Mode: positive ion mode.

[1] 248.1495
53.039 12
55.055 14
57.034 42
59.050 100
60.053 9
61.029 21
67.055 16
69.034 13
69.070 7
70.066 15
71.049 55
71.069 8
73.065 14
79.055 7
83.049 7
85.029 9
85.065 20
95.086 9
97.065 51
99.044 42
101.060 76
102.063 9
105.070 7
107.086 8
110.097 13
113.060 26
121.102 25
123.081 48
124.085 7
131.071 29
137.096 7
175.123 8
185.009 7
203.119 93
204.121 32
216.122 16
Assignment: Likely formula C11H18O5 ([M+NH4]+, ion C11H22NO5+). Retention time: 3.7 min.
Annotated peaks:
53.039: C4H5+
55.055: C4H7+
57.034: C3H5O+
59.050: C3H7O+
61.029: C2H5O2+
67.055: C5H7+
69.034: C4H5O+
69.070: C5H9+
71.049: C4H7O+
73.065: C4H9O+
79.055: C6H7+
83.049: C5H7O+
85.029: C4H5O2+
85.065: C5H9O+
95.086: C7H11+
97.065: C6H9O+
99.044: C5H7O2+
101.060: C5H9O2+
105.070: C8H9+
107.086: C8H11+
113.060: C6H9O2+
121.102: C9H13+
123.081: C8H11O+
131.071: C6H11O3+
137.096: C9H13O+

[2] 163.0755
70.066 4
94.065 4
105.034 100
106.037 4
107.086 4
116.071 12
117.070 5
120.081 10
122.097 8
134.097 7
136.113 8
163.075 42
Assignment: Formula: undetermined. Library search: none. Retention time: 3.7 min.

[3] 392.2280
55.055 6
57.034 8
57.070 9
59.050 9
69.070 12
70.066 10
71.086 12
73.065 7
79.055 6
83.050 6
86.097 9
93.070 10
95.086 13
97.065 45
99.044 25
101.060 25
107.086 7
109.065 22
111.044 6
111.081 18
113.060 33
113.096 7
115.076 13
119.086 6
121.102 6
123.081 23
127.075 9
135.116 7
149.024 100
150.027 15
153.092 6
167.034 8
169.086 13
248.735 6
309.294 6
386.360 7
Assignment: Ion formula probably C18H34NO8+. Retention time: 3.8 min.
Annotated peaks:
55.055: C4H7+
57.034: C3H5O+
57.070: C4H9+
59.050: C3H7O+
69.070: C5H9+
71.086: C5H11+
73.065: C4H9O+
79.055: C6H7+
83.050: C5H7O+
93.070: C7H9+
95.086: C7H11+
97.065: C6H9O+
99.044: C5H7O2+
101.060: C5H9O2+
107.086: C8H11+
109.065: C7H9O+
111.044: C6H7O2+
111.081: C7H11O+
113.060: C6H9O2+
113.096: C7H13O+
115.076: C6H11O2+
119.086: C9H11+
121.102: C9H13+
123.081: C8H11O+
127.075: C7H11O2+
135.116: C10H15+
149.024: C8H5O3+
153.092: C9H13O2+
167.034: C8H7O4+
169.086: C9H13O3+

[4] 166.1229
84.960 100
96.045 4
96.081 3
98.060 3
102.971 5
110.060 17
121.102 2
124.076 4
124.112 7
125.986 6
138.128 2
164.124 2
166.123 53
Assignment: Ion formula probably C10H16NO+. Much of the strong signal is not assigned to this ion. Retention time: 3.8 min.

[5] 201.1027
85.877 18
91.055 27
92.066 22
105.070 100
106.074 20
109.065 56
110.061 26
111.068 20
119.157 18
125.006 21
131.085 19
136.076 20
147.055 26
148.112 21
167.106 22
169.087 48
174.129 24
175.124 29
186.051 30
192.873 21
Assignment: Ion formula probably C12H13N2O+. Retention time: 3.8 min.
Annotated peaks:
91.055: C7H7+
105.070: C8H9+
109.065: C7H9O+
110.061: C6H8NO+
131.085: C10H11+
136.076: C8H10NO+
147.055: C8H7N2O+

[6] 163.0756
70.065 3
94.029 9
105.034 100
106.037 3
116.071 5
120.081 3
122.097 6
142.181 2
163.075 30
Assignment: Likely formula C10H10O2 ([M+H]+, ion C10H11O2+). A better scan would help confirm this. Retention time: 3.9 min.
Possible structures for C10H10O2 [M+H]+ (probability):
Allyl benzoate, C=CCOC(=O)c1ccccc1, p=0.23
1-(7-methoxycyclohepta-1,3,4,6-tetraen-1-yl)ethanone, COC1=CC=C=CC=C1C(C)=O, p=0.10
3-methyl-2,4-benzodioxepine, CC1OC=c2ccccc2=CO1, p=0.06
something else, p=0.61
Annotated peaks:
105.034: C7H5O+
163.075: precursor

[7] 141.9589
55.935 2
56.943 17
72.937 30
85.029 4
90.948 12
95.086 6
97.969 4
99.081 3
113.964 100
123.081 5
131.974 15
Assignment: Likely inorganic or metal-containing ion. Retention time: 3.9 min.

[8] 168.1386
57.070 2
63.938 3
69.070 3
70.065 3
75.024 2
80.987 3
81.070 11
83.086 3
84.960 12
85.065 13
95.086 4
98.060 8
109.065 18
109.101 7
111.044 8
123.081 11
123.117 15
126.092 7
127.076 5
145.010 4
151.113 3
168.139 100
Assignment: Likely formula C10H17NO ([M+H]+, ion C10H18NO+). Retention time: 3.9 min.
Annotated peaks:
57.070: C4H9+
69.070: C5H9+
70.065: C4H8N+
81.070: C6H9+
83.086: C6H11+
85.065: C5H9O+
95.086: C7H11+
98.060: C5H8NO+
109.065: C7H9O+
109.101: C8H13+
123.081: C8H11O+
123.117: C9H15+
126.092: C7H12NO+
151.113: C10H15O+
168.139: precursor

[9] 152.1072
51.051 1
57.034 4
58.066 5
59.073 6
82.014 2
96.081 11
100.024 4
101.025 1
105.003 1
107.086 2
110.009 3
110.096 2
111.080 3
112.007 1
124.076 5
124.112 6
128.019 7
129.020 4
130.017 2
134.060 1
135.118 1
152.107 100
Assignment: Ion formula probably C9H14NO+. Retention time: 3.9 min.
Annotated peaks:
57.034: C3H5O+
58.066: C3H8N+
96.081: C6H10N+
107.086: C8H11+
110.096: C7H12N+
111.080: C7H11O+
124.076: C7H10NO+
124.112: C8H14N+
152.107: precursor

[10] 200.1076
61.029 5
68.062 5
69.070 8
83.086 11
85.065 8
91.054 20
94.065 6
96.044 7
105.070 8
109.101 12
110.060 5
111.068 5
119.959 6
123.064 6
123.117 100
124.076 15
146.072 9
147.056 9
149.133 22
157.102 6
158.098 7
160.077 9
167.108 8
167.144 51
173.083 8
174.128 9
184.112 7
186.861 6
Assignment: Ion formula C13H14NO+; adduct and structure open. A better scan would help confirm this. Much of the strong signal is not assigned to this ion. Retention time: 3.9 min.

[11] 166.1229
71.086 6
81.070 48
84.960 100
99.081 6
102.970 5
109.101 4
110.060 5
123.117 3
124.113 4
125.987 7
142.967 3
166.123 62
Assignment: Ion formula probably C10H16NO+. Retention time: 4.0 min.

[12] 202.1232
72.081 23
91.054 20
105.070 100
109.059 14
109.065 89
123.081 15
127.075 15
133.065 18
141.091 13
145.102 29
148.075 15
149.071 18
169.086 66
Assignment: Ion formula probably C13H16NO+. Retention time: 4.0 min.
Annotated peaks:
72.081: C4H10N+
91.054: C7H7+
105.070: C8H9+
109.065: C7H9O+
123.081: C8H11O+
133.065: C9H9O+
145.102: C11H13+
148.075: C9H10NO+

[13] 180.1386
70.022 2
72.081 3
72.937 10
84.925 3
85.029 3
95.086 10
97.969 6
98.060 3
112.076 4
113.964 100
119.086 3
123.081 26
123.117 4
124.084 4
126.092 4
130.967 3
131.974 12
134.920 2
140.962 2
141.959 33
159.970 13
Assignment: Ion formula probably C11H18NO+. Much of the strong signal is not assigned to this ion. Retention time: 4.0 min.

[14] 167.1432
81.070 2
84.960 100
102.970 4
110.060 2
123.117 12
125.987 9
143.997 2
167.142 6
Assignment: Ion formula C11H19O+; adduct and structure open. Much of the strong signal is not assigned to this ion. Retention time: 4.0 min.

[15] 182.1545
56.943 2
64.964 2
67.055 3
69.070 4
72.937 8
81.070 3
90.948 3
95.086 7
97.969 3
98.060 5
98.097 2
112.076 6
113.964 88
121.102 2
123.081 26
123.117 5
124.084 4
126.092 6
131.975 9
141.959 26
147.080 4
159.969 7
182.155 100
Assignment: Ion formula probably C11H20NO+. Retention time: 4.1 min.

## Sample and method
Species: Homo sapiens
Instrument: Q Exactive
Preparation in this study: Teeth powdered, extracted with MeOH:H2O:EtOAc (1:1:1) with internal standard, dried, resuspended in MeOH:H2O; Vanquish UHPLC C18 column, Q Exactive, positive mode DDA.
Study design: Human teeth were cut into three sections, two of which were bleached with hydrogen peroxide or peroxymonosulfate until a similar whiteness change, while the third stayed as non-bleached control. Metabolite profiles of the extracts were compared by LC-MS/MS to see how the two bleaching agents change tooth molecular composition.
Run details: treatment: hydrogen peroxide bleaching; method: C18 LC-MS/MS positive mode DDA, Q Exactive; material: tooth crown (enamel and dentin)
Dataset: phase 3 300 human teeth samples
